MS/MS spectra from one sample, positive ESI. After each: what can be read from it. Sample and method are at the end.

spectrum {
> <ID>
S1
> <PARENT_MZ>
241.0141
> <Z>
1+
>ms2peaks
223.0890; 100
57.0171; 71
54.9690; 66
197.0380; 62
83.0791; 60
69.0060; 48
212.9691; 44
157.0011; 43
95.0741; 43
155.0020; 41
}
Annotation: No annotation. RT 57.0 min.

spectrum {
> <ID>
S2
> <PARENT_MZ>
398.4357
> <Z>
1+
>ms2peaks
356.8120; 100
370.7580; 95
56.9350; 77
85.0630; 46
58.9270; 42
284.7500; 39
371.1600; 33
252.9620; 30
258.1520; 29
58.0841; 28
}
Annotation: No confident match or formula. RT 56.6 min.

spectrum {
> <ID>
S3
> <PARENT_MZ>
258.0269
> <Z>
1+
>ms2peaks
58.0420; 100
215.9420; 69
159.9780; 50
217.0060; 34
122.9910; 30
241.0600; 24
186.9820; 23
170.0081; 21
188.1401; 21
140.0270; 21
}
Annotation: No annotation. RT 56.8 min.

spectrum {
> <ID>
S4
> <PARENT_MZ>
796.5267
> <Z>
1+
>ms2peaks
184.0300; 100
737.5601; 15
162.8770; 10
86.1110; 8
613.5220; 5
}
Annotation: Best ion formula, uncertain: C42H80KNO8P+. Another ion of the same compound would help confirm this. RT 56.5 min.

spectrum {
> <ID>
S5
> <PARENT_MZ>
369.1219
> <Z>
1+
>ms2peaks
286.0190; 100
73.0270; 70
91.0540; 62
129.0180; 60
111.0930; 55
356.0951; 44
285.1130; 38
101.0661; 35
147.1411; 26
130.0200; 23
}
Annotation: No annotation. RT 56.6 min.

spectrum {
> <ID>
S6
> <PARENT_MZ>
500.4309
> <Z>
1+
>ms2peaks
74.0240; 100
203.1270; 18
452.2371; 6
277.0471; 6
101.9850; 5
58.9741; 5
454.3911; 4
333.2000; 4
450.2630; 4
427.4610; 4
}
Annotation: Candidate ion formulas, none certain: C29H58NO5+ (32% of fragment height). RT 56.6 min.

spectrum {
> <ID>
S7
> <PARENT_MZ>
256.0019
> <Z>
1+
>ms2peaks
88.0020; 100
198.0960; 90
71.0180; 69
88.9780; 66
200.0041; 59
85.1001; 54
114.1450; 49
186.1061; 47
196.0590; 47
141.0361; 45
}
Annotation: No annotation. RT 56.8 min.

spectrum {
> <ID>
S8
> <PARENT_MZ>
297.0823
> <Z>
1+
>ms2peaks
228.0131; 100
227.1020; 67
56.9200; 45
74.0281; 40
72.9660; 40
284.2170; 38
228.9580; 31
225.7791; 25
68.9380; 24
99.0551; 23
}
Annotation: No annotation. RT 56.7 min.

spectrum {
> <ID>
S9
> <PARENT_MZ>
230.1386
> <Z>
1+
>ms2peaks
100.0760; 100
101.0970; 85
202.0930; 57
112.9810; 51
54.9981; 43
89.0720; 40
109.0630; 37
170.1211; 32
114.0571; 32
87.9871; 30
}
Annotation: Best ion formula, uncertain: C11H20NO4+. RT 56.9 min.

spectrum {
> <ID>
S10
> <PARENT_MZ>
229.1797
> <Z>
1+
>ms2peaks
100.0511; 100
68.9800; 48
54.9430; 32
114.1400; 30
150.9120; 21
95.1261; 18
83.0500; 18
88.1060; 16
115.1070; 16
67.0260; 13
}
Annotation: Best ion formula, uncertain: C13H25O3+. RT 56.7 min.

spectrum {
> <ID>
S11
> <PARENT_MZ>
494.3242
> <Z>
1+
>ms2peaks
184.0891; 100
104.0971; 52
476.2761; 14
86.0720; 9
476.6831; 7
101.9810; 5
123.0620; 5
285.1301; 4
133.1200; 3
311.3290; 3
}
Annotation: Best ion formula, uncertain: C24H49NO7P+. RT 56.5 min.
Assigned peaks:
- 101.9810 = C2NO4+

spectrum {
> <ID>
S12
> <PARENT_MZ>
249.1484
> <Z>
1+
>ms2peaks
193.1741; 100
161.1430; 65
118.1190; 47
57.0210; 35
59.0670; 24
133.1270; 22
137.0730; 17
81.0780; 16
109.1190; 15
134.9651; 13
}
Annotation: Best ion formula, uncertain: C15H21O3+. Some main peaks are unassigned, so the spectrum may be mixed. RT 56.9 min.

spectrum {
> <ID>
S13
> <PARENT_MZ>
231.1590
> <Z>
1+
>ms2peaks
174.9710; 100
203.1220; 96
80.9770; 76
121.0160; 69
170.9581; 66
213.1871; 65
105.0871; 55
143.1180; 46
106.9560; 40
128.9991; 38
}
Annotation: Best ion formula, uncertain: C12H23O4+. RT 56.7 min.

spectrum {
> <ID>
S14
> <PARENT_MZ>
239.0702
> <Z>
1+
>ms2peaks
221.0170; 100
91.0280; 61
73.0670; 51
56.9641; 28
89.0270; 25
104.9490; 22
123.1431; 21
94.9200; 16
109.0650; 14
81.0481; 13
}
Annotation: Best ion formula, uncertain: C15H11O3+. A better scan would help confirm this. RT 56.6 min.

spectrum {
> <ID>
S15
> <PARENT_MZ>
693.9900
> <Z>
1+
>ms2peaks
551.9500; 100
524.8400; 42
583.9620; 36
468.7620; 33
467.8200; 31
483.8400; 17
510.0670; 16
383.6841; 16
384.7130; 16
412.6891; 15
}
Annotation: Likely inorganic or metal-containing ion. RT 56.7 min.

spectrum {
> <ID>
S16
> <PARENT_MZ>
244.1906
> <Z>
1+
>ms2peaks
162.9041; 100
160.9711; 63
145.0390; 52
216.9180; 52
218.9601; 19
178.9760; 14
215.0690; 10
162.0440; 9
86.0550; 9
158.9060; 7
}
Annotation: Best ion formula, uncertain: C13H26NO3+. Some main peaks are unassigned, so the spectrum may be mixed. RT 56.9 min.

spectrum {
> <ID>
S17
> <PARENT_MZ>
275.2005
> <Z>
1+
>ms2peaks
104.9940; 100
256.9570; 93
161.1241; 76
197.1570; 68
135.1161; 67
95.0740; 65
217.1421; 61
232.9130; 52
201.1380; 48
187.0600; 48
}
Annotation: Best ion formula, uncertain: C18H27O2+. Some main peaks are unassigned, so the spectrum may be mixed. RT 56.9 min.

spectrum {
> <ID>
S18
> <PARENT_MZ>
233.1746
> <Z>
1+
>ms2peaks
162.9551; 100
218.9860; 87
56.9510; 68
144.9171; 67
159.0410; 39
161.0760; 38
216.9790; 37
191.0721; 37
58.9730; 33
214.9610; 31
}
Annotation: Unassigned. RT 56.7 min.

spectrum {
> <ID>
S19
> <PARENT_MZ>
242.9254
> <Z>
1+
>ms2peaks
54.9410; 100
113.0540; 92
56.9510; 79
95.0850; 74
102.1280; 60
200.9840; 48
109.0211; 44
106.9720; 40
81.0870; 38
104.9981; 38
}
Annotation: No annotation. RT 56.5 min.

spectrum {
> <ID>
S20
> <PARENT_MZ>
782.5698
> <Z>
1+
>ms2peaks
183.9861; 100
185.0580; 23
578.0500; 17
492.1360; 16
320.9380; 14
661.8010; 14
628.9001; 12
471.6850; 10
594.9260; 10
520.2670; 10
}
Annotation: Best ion formula, uncertain: C44H81NO8P+. RT 57.0 min.

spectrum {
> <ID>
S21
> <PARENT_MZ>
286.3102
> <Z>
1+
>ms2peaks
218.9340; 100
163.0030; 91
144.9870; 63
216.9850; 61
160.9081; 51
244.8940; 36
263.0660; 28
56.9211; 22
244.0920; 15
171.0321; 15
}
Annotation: No annotation. RT 57.0 min.

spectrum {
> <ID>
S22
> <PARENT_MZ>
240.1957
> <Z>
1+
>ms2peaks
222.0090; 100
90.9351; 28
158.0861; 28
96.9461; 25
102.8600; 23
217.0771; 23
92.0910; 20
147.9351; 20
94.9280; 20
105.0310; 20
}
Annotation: Best ion formula, uncertain: C14H26NO2+. RT 57.0 min.

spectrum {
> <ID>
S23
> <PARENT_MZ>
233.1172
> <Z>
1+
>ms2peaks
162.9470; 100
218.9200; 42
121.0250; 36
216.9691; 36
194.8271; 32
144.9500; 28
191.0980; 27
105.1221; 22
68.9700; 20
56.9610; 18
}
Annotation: Best ion formula, uncertain: C14H17O3+. Another ion of the same compound would help confirm this. Some main peaks are unassigned, so the spectrum may be mixed. RT 56.8 min.

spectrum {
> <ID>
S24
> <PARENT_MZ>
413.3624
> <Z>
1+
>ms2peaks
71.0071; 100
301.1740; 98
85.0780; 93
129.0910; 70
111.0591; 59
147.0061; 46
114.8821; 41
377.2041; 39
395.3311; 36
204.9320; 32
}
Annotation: Best ion formula, uncertain: C25H49O4+. Some main peaks are unassigned, so the spectrum may be mixed. RT 57.0 min.

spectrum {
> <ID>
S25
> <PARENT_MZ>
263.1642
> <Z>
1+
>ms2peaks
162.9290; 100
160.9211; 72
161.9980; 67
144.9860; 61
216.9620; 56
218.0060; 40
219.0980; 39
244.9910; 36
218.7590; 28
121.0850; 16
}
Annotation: Best ion formula, uncertain: C16H23O3+. Some main peaks are unassigned, so the spectrum may be mixed. RT 56.8 min.

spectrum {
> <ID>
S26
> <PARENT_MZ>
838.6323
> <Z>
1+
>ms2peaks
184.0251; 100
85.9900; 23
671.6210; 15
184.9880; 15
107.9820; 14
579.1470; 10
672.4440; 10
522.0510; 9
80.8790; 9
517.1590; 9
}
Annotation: Best ion formula, uncertain: C48H89NO8P+. RT 56.6 min.

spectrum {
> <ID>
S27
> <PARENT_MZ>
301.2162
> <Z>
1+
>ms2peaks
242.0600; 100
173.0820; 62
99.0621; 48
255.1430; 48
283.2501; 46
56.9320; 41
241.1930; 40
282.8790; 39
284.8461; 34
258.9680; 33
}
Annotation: No confident match or formula. RT 56.8 min.

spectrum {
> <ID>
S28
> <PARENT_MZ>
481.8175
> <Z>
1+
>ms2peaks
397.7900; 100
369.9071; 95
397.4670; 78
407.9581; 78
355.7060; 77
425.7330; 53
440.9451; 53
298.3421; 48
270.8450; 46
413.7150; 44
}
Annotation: Likely inorganic or metal-containing ion. RT 56.7 min.

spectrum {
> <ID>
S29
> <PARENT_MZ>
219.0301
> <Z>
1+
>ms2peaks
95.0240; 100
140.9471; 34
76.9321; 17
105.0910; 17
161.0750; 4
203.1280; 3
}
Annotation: Unassigned. RT 57.0 min.

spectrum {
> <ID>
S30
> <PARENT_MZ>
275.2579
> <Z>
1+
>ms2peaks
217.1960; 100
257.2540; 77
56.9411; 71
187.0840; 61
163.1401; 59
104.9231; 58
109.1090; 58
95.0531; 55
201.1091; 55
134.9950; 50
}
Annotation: Unknown. RT 57.0 min.

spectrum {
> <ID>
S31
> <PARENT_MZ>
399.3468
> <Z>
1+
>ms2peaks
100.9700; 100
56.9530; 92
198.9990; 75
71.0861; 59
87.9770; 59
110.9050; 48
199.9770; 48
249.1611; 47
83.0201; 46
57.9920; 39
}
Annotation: Best ion formula, uncertain: C24H47O4+. Some main peaks are unassigned, so the spectrum may be mixed. RT 56.7 min.

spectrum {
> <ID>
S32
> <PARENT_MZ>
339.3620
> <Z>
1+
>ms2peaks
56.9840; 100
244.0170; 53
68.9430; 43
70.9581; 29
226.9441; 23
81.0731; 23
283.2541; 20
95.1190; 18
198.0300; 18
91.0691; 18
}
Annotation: Not annotated. RT 57.0 min.

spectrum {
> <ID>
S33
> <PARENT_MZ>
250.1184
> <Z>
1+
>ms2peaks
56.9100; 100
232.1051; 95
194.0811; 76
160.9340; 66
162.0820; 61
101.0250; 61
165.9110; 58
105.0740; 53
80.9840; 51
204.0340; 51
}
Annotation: Unassigned. RT 56.7 min.

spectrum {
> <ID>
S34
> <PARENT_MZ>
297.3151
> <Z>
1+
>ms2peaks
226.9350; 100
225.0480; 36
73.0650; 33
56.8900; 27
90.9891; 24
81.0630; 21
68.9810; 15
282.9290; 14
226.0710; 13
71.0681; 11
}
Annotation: Best ion formula, uncertain: C20H41O+. Some main peaks are unassigned, so the spectrum may be mixed. RT 56.7 min.

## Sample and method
Organism or sample type: Homo sapiens
Instrument: Orbitrap Eclipse
Preparation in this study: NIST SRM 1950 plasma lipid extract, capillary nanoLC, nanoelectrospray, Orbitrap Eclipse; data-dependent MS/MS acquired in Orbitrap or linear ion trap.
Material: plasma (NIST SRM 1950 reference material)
Method: MS/MS in quadrupole linear ion trap
Data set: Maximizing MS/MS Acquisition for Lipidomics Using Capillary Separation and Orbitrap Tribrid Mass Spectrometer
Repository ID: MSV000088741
